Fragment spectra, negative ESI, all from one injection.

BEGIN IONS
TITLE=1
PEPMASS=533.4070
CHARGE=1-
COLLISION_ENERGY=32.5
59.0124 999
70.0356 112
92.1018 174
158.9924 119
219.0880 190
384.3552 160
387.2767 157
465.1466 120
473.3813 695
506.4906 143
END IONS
Tentative composition C30H53N4O4-. This scan alone may not settle the call. Much of the strong signal is not assigned to this ion. RT = 3.9 min

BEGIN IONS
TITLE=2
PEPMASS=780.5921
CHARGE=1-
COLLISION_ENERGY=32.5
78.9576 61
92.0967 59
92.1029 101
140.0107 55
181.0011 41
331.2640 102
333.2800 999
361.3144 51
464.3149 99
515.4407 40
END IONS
The ion is C45H83NO7P-. This scan alone may not settle the call. RT = 3.6 min

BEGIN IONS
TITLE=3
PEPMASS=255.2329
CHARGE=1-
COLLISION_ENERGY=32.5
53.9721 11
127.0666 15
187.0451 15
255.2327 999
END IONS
The ion is C16H31O2-. RT = 5.0 min

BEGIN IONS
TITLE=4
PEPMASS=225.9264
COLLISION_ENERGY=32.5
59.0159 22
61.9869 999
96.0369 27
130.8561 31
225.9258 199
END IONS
Reads as inorganic or metal-containing ion. Confidence 0.65. RT = 4.4 min

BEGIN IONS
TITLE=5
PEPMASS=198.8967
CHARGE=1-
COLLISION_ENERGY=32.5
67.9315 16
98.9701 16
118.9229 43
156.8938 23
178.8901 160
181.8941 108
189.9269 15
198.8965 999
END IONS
Reads as inorganic or metal-containing ion. Confidence 0.80. RT = 4.8 min

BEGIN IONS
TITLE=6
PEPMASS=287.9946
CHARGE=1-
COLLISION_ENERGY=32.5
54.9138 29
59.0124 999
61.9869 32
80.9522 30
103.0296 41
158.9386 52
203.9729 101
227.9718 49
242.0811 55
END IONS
Ranked ion formulas (unconfirmed): C10H8Cl2N3O3- (score 0.15, explains 56%). RT = 4.6 min

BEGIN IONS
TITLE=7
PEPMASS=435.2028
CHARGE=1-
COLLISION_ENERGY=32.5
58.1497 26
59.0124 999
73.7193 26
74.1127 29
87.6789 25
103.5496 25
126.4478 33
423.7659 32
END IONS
Tentative composition C23H31O8-. This scan alone may not settle the call. Much of the strong signal is not assigned to this ion. RT = 3.8 min

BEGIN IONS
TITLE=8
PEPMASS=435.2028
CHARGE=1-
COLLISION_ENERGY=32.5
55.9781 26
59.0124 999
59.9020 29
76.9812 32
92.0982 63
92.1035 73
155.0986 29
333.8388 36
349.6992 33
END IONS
Tentative composition C23H31O8-. Much of the strong signal is not assigned to this ion. RT = 3.6 min

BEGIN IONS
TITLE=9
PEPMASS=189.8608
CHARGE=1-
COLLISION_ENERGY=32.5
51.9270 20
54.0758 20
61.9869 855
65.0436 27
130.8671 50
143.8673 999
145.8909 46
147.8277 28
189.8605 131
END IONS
Reads as inorganic or metal-containing ion. Confidence 0.80. RT = 4.7 min

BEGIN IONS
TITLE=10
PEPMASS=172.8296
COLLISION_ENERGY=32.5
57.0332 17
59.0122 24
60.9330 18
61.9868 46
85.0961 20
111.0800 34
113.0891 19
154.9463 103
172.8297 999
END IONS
Reads as inorganic or metal-containing ion. Confidence 0.80. RT = 4.7 min

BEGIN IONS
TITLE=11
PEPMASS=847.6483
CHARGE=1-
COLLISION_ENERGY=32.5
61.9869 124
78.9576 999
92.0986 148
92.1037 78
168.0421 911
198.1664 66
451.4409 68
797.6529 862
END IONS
Tentative composition C47H93ClN2O6P-. RT = 3.6 min

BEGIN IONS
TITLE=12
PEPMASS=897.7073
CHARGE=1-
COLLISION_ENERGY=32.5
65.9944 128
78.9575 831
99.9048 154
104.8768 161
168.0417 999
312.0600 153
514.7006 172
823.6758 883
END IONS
Probably SM 44:3;O2, C49H95N2O6P, as [M+CH3COO]-. RT = 3.6 min

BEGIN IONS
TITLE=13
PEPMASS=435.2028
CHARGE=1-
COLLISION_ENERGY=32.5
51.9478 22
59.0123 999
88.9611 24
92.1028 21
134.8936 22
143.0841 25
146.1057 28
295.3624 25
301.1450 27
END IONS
Tentative composition C23H31O8-. This scan alone may not settle the call. Much of the strong signal is not assigned to this ion. RT = 4.2 min

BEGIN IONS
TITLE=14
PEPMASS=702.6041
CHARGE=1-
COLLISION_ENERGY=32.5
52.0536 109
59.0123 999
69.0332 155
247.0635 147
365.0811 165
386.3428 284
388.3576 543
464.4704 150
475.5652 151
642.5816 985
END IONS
Tentative composition C44H80NO5-. RT = 3.6 min

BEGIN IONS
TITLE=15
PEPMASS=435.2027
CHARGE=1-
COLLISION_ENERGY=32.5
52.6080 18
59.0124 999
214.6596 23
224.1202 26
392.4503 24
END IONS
Tentative composition C23H31O8-. This scan alone may not settle the call. Much of the strong signal is not assigned to this ion. RT = 4.6 min

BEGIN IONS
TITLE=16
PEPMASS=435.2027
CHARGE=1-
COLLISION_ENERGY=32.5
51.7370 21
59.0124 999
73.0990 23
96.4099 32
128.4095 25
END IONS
Tentative composition C23H31O8-. This scan alone may not settle the call. RT = 4.3 min

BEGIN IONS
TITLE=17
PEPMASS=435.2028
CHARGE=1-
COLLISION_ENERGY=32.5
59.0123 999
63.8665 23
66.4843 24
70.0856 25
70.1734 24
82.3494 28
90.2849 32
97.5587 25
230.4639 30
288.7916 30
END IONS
Tentative composition C23H31O8-. This scan alone may not settle the call. Much of the strong signal is not assigned to this ion. RT = 3.9 min

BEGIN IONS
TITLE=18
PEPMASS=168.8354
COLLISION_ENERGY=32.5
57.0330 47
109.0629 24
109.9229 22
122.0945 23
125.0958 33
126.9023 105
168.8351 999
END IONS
Reads as inorganic or metal-containing ion. This scan alone may not settle the call. Confidence 0.78. RT = 4.7 min

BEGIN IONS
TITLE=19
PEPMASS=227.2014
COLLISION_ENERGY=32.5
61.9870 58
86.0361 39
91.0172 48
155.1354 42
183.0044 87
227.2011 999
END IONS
Tentative composition C14H27O2-. RT = 4.6 min

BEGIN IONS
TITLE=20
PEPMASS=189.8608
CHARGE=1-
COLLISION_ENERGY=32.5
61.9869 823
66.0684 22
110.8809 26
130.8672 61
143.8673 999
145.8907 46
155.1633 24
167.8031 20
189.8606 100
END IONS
Reads as inorganic or metal-containing ion. Confidence 0.80. RT = 4.3 min

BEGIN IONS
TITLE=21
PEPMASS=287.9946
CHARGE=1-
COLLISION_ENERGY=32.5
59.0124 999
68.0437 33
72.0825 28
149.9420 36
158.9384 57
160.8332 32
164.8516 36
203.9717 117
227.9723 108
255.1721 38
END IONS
Ranked ion formulas (unconfirmed): C8H8N3O5P2- (score 0.15, explains 50%). Mass differences fit C2H4O2 to 227.9723. RT = 4.0 min

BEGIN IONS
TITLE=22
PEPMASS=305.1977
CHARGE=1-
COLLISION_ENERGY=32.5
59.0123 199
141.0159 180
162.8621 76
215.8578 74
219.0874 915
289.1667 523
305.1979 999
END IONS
Ranked ion formulas (unconfirmed): C16H25N4O2- (score 0.20, explains 69%). RT = 4.3 min

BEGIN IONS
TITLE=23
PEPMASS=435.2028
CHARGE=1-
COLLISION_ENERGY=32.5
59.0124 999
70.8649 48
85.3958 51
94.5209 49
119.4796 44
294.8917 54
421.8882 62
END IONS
Tentative composition C23H31O8-. This scan alone may not settle the call. RT = 4.7 min

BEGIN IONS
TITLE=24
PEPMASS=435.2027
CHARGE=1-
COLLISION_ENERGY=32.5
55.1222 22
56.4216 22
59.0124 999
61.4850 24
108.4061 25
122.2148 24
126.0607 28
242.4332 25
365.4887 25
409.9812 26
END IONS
Tentative composition C23H31O8-. Much of the strong signal is not assigned to this ion. RT = 4.5 min

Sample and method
Organism: Homo sapiens
Acquired on: Thermo Q Exactive Orbitrap
Study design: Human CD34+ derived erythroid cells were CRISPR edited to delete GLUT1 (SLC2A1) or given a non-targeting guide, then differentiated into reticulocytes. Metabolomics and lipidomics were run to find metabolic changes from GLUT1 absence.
Sample metadata: extract: MeOH:MeCN:H2O (5:3:2); method: lipidomics, negative mode; material: cultured CD34+-derived reticulocytes
Project: Complete absence of GLUT1 does not impair human terminal erythroid differentiation
